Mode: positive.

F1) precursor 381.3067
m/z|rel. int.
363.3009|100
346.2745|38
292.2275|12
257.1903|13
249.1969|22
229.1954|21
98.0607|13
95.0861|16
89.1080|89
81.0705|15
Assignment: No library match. Formula: undetermined. Fragments with one fitting formula: 98.0607 C5H8NO+, 95.0861 C7H11+, 89.1080 C4H13N2+, 81.0705 C6H9+. Eluted at 359 s.

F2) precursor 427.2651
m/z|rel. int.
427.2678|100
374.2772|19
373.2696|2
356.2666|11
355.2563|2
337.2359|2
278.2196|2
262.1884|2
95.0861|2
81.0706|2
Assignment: Ion formula probably C21H40NaO7+. This ion alone may not settle the call. Eluted at 385 s.

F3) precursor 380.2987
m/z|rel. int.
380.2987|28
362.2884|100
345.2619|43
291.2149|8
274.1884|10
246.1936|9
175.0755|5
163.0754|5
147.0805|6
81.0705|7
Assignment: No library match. Ranked ion formulas (unconfirmed): C23H42NOS+ 0.25. Mass differences fit H2O to 362.2884, H2O + NH3 to 345.2619. Fragments with one fitting formula: 81.0705 C6H9+. Eluted at 402 s.

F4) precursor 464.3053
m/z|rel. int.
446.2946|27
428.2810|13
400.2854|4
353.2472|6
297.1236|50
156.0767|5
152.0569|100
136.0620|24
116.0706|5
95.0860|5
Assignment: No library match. Formula: undetermined. Mass differences fit H2O to 446.2946. Fragments with one fitting formula: 136.0620 C5H6N5+. Commonly read as 136.0620 (protonated adenine), though other structures fit. Eluted at 340 s.

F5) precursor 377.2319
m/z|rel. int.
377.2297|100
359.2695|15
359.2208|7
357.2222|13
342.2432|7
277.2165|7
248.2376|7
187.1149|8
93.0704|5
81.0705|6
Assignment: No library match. Formula: undetermined. Mass differences fit H2O to 359.2208. Fragments with one fitting formula: 93.0704 C7H9+, 81.0705 C6H9+. Eluted at 380 s.

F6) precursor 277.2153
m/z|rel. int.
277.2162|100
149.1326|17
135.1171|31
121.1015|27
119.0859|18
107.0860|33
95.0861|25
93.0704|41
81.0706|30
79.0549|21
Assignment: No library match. Formula: undetermined. Fragments with one fitting formula: 149.1326 C11H17+, 135.1171 C10H15+, 121.1015 C9H13+, 119.0859 C9H11+, 107.0860 C8H11+, 95.0861 C7H11+, 93.0704 C7H9+, 81.0706 C6H9+, 79.0549 C6H7+. Eluted at 344 s.

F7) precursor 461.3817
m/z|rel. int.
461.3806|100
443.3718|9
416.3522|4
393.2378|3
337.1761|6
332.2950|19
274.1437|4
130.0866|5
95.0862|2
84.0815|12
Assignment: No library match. Formula: undetermined. Mass differences fit H2O to 443.3718. Fragments with one fitting formula: 130.0866 C6H12NO2+, 95.0862 C7H11+, 84.0815 C5H10N+. Commonly read as 84.0815 (lysine or pipecolate immonium), though other structures fit. Eluted at 416 s.

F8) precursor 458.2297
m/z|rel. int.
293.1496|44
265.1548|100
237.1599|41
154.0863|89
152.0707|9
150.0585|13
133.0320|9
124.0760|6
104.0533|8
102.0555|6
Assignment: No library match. Formula: undetermined. Fragments with one fitting formula: 124.0760 C7H10NO+, 102.0555 C4H8NO2+. Eluted at 374 s.

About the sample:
Organism: Mus musculus
Mass spectrometer: Q Exactive
Preparation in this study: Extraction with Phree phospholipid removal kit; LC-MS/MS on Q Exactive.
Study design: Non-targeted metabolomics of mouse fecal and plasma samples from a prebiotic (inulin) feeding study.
Extract: Phree phospholipid removal kit
Material: feces
Treatment: inulin prebiotic
Project: Plasma and Fecal Samples
MassIVE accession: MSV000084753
